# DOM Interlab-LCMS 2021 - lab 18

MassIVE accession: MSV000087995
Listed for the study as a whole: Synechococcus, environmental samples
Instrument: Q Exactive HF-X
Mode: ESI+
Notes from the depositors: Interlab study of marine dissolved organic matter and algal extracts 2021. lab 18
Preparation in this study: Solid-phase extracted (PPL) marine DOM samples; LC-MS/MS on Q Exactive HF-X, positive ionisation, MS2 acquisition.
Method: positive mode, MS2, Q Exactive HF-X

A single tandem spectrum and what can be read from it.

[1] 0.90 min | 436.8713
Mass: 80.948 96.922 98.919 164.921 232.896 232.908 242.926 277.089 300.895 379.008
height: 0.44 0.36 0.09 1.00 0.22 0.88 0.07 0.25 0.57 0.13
Reads as inorganic or metal-containing ion.
